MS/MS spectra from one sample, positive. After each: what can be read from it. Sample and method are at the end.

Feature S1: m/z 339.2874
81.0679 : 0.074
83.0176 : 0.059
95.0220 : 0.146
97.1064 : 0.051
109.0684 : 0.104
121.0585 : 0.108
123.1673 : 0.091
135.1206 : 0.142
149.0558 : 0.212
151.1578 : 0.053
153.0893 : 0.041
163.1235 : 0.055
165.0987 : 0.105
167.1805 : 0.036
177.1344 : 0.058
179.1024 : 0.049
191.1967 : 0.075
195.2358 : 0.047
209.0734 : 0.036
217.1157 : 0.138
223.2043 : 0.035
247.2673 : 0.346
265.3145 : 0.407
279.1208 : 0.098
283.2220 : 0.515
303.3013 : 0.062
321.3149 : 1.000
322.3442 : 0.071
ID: Ion formula C21H39O3+; adduct and structure open. A better scan would help confirm this. Some main peaks are unassigned, so the spectrum may be mixed. RT 16.6 min.

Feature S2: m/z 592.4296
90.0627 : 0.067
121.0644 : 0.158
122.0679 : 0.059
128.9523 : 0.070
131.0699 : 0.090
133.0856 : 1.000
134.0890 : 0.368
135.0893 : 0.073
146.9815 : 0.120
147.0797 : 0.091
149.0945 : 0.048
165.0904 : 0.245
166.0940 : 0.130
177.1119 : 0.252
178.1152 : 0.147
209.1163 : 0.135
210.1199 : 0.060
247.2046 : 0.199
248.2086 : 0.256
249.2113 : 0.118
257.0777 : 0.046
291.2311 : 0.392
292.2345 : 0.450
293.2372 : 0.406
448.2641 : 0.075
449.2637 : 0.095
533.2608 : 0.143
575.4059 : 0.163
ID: Ion formula probably C31H60NO9+. What was isolated is the M+2 isotope of that ion. RT 16.5 min.

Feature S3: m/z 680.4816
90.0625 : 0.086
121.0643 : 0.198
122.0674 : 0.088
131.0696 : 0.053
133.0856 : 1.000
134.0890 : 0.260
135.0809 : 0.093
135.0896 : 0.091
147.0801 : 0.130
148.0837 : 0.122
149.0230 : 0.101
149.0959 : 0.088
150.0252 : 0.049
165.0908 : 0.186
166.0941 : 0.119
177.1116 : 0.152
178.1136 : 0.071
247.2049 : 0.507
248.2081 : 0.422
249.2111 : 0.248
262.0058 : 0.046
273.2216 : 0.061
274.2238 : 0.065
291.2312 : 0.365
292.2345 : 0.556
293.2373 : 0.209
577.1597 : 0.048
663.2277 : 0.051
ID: Ion formula probably C35H68NO11+. What was isolated is the M+2 isotope of that ion. RT 15.9 min.

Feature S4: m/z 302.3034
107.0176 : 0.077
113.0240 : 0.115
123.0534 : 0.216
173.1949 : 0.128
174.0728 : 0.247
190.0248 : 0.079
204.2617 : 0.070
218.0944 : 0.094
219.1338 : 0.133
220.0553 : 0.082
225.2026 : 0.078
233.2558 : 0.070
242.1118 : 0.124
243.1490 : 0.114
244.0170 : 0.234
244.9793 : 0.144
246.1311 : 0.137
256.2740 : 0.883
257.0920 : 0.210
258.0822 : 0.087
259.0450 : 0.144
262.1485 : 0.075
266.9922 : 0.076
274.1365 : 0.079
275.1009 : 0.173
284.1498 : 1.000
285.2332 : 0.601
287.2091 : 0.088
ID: Ion formula probably C18H40NO2+. RT 16.3 min.

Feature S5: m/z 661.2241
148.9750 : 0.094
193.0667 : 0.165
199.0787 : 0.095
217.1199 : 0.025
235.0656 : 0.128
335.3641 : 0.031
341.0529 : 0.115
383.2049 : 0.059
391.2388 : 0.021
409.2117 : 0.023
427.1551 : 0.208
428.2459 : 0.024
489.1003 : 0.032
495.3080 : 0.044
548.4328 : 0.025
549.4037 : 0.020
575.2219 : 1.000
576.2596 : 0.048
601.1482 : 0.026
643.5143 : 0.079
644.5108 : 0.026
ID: Ion formula probably C36H37O12+. A better scan would help confirm this. RT 16.3 min.

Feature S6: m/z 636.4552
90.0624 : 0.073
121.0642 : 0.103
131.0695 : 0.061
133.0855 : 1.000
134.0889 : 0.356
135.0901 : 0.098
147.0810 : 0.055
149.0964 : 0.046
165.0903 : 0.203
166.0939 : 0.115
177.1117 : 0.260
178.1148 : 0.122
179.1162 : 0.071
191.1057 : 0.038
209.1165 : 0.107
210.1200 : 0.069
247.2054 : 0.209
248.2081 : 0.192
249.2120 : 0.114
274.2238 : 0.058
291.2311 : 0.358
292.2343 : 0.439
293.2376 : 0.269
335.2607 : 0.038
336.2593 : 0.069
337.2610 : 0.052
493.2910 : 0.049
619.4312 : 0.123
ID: Likely Nonoxynol-9, CCCCCCCCCc1ccc(OCCOCCOCCOCCOCCOCCOCCOCCOCCO)cc1 or a close isomer (C33H60O10, [M+NH4]+). What was isolated is the M+2 isotope of that ion. RT 16.2 min.

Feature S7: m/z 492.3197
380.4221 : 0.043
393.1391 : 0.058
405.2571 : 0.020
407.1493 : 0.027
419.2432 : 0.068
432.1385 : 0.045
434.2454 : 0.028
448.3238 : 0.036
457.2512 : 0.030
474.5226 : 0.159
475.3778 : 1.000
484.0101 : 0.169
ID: Ion formula probably C28H47NO4P+. Another ion of the same compound would help confirm this. Some main peaks are unassigned, so the spectrum may be mixed. RT 16.4 min.

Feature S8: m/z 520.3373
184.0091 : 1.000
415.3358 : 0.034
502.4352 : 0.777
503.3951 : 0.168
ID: Ion formula probably C26H51NO7P+. Another ion of the same compound would help confirm this. Some main peaks are unassigned, so the spectrum may be mixed. RT 15.8 min.

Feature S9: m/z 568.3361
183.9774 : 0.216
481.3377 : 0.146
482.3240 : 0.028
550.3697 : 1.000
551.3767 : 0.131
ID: Ion formula C30H51NO7P+; adduct and structure open. A better scan would help confirm this. Some main peaks are unassigned, so the spectrum may be mixed. RT 16.1 min.

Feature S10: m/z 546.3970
120.9655 : 0.046
121.0643 : 0.352 <C8H9O+>
133.0855 : 1.000
147.0800 : 0.115 <C10H11O+>
149.0953 : 0.046 <C10H13O+>
163.1114 : 0.036
165.0904 : 0.481 <C10H13O2+>
167.9792 : 0.173
177.1116 : 0.259
184.0727 : 0.125 <C9H12O4+•>
185.0765 : 0.029
185.9898 : 0.067
191.1058 : 0.041 <C12H15O2+>
207.9977 : 0.360
209.1167 : 0.218 <C12H17O3+>
221.1385 : 0.036
247.2048 : 0.490 <C17H27O+>
273.2207 : 0.051 <C19H29O+>
291.2307 : 0.822 <C19H31O2+>
315.1788 : 0.040
335.2576 : 0.050
339.2884 : 0.200 <C21H39O3+>
359.2045 : 0.044 <C18H31O7+>
403.2313 : 0.188 <C20H35O8+>
459.2473 : 0.038
485.2029 : 0.158
503.2115 : 0.111
529.3727 : 0.056 <C29H53O8+ (loss of NH3)>
ID: Tentatively CCCCCCCCCc1ccc(OCCOCCOCCOCCOCCOCCOCCO)cc1 or a related isomer (C29H52O8, [M+NH4]+). RT 16.0 min.
Chance of each structure for C29H52O8 [M+NH4]+: CCCCCCCCCc1ccc(OCCOCCOCCOCCOCCOCCOCCO)cc1 (0.21) | CCCCCCC(C)(C)c1ccc(OCCOCCOCCOCCOCCOCCOCCO)cc1 (0.17) | none of these (0.62)

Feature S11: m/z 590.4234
121.0644 : 0.265 <C8H9O+>
131.0700 : 0.047 <C6H11O3+>
133.0856 : 1.000
135.0801 : 0.033
147.0801 : 0.130 <C10H11O+>
149.0957 : 0.079 <C10H13O+>
163.1112 : 0.050 <C11H15O+>
165.0906 : 0.367 <C10H13O2+>
167.1061 : 0.028
175.0960 : 0.026
177.1118 : 0.266
191.1061 : 0.053 <C12H15O2+>
193.1217 : 0.033
209.1168 : 0.164 <C12H17O3+>
211.1324 : 0.031
221.1380 : 0.044
235.1328 : 0.025
245.1895 : 0.020
247.2050 : 0.487 <C17H27O+>
273.2206 : 0.058 <C19H29O+>
289.2523 : 0.023
291.2311 : 0.855 <C19H31O2+>
335.2569 : 0.055
403.2315 : 0.020
447.2574 : 0.064 <C22H39O9+>
503.2109 : 0.031
573.3985 : 0.033
ID: Tentatively CCCCCCCCCc1ccc(OCCOCCOCCOCCOCCOCCOCCOCCO)cc1 or a related isomer (C31H56O9, [M+NH4]+). RT 16.6 min.
Chance of each structure for C31H56O9 [M+NH4]+: CCCCCCCCCc1ccc(OCCOCCOCCOCCOCCOCCOCCOCCO)cc1 (0.32) | CCCCCCC(C)(C)c1ccc(OCCOCCOCCOCCOCCOCCOCCOCCO)cc1 (0.06) | CCC(C)CCC(CC)c1ccc(OCCOCCOCCOCCOCCOCCOCCOCCO)cc1 (0.04) | CCCCC(CCCC)c1ccc(OCCOCCOCCOCCOCCOCCOCCOCCO)cc1 (0.04) | CCCCCC(C)(CC)c1ccc(OCCOCCOCCOCCOCCOCCOCCOCCO)cc1 (0.03) | none of these (0.51)

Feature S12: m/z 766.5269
117.0898 : 0.029
121.0645 : 0.201 <C8H9O+>
131.0699 : 0.062 <C6H11O3+>
133.0855 : 1.000 <C6H13O3+>
135.0797 : 0.044 <C9H11O+>
147.0801 : 0.168 <C10H11O+>
149.0959 : 0.108 <C10H13O+>
163.0749 : 0.081 <C10H11O2+>
163.1111 : 0.047 <C11H15O+>
165.0905 : 0.175 <C10H13O2+>
175.0960 : 0.065 <C8H15O4+>
177.1117 : 0.176 <C8H17O4+>
187.0948 : 0.027
191.1063 : 0.040
193.1216 : 0.048 <C12H17O2+>
209.1163 : 0.055 <C12H17O3+>
221.1383 : 0.027
247.2048 : 0.583 <C17H27O+>
257.8806 : 0.023
261.2202 : 0.023
273.2195 : 0.087 <C19H29O+>
289.2536 : 0.034
291.2308 : 0.764 <C19H31O2+>
335.2549 : 0.022
453.7264 : 0.022
668.4725 : 0.163 <C37H66NO9+ (loss of C2H10O4)>
ID: Tentatively CCCCCCCCCc1ccc(OCCOCCOCCOCCOCCOCCOCCOCCOCCOCCOCCOCCO)cc1 or a related isomer (C39H72O13, [M+NH4]+). RT 15.7 min.
Chance of each structure for C39H72O13 [M+NH4]+: CCCCCCCCCc1ccc(OCCOCCOCCOCCOCCOCCOCCOCCOCCOCCOCCOCCO)cc1 (0.36) | CCC(C)CCC(CC)c1ccc(OCCOCCOCCOCCOCCOCCOCCOCCOCCOCCOCCOCCO)cc1 (0.04) | CCCCCCC(C)(C)c1ccc(OCCOCCOCCOCCOCCOCCOCCOCCOCCOCCOCCOCCO)cc1 (0.03) | none of these (0.57)

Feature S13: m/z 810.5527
101.9842 : 0.049
118.9084 : 0.059
121.0647 : 0.260 <C8H9O+>
131.0692 : 0.087 <C6H11O3+>
133.0856 : 1.000 <C6H13O3+>
135.0803 : 0.083 <C9H11O+>
147.0795 : 0.259 <C10H11O+>
149.0951 : 0.164 <C10H13O+>
165.0904 : 0.244 <C10H13O2+>
177.1119 : 0.263 <C8H17O4+>
177.1308 : 0.057
191.1059 : 0.096 <C12H15O2+>
207.9975 : 0.726
209.1182 : 0.066
247.2052 : 0.611 <C17H27O+>
291.2311 : 0.689 <C19H31O2+>
603.5335 : 0.131 <C39H71O4+>
747.9268 : 0.057
ID: Tentatively CCCCCCCCCc1ccc(OCCOCCOCCOCCOCCOCCOCCOCCOCCOCCOCCOCCOCCO)cc1 or a related isomer (C41H76O14, [M+NH4]+). RT 15.7 min.
Chance of each structure for C41H76O14 [M+NH4]+: CCCCCCCCCc1ccc(OCCOCCOCCOCCOCCOCCOCCOCCOCCOCCOCCOCCOCCO)cc1 (0.38) | CCC(C)CCC(CC)c1ccc(OCCOCCOCCOCCOCCOCCOCCOCCOCCOCCOCCOCCOCCO)cc1 (0.06) | CCCCCCC(C)(C)c1ccc(OCCOCCOCCOCCOCCOCCOCCOCCOCCOCCOCCOCCOCCO)cc1 (0.05) | CCCCCC(C)(CC)c1ccc(OCCOCCOCCOCCOCCOCCOCCOCCOCCOCCOCCOCCOCCO)cc1 (0.04) | none of these (0.47)

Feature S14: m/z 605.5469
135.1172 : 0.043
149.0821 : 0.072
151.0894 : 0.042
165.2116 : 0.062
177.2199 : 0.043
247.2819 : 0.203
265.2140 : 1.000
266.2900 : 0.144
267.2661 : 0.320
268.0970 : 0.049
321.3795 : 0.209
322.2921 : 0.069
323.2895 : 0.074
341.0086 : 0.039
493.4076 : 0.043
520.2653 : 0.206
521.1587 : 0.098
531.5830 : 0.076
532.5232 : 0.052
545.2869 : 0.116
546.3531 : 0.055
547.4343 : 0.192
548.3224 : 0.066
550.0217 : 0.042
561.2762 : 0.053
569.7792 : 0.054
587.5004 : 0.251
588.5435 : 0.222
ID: Ion formula probably C39H73O4+. RT 16.5 min.

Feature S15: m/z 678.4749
117.0908 : 0.022
121.0645 : 0.180 <C8H9O+>
131.0700 : 0.077 <C6H11O3+>
133.0857 : 1.000 <C6H13O3+>
135.0799 : 0.022
147.0802 : 0.149 <C10H11O+>
149.0957 : 0.072 <C10H13O+>
163.1113 : 0.049 <C11H15O+>
165.0906 : 0.222 <C10H13O2+>
167.1064 : 0.029
175.0962 : 0.049 <C8H15O4+>
177.1118 : 0.253 <C8H17O4+>
191.1064 : 0.056 <C12H15O2+>
193.1219 : 0.043 <C12H17O2+>
209.1169 : 0.098 <C12H17O3+>
211.1323 : 0.029
221.1387 : 0.040
235.1326 : 0.021
245.1890 : 0.021
247.2050 : 0.590 <C17H27O+>
273.2209 : 0.082 <C19H29O+>
289.2521 : 0.044 <C20H33O+>
291.2312 : 0.887 <C19H31O2+>
317.2459 : 0.023
335.2577 : 0.056 <C21H35O3+>
ID: Tentatively CCCCCCCCCc1ccc(OCCOCCOCCOCCOCCOCCOCCOCCOCCOCCO)cc1 or a related isomer (C35H64O11, [M+NH4]+). RT 15.8 min.
Chance of each structure for C35H64O11 [M+NH4]+: CCCCCCCCCc1ccc(OCCOCCOCCOCCOCCOCCOCCOCCOCCOCCO)cc1 (0.34) | CC(C)CC(C)CC(C)c1ccc(OCCOCCOCCOCCOCCOCCOCCOCCOCCOCCO)cc1 (0.06) | CCC(C)CCC(CC)c1ccc(OCCOCCOCCOCCOCCOCCOCCOCCOCCOCCO)cc1 (0.06) | CCCCCCC(C)(C)c1ccc(OCCOCCOCCOCCOCCOCCOCCOCCOCCOCCO)cc1 (0.04) | CC(C)CCCCCCc1ccc(OCCOCCOCCOCCOCCOCCOCCOCCOCCOCCO)cc1 (0.03) | none of these (0.47)

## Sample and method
Source: Homo sapiens
Acquired on: LTQ Orbitrap Velos
Study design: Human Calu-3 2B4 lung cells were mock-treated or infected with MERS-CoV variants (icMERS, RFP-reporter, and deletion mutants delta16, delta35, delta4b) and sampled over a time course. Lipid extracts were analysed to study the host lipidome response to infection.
Time: 0 hours
Material: Calu-3 2B4 cells
Method: lipidomics, positive mode
Treatment: MERS-CoV delta35 mutant infection
Title: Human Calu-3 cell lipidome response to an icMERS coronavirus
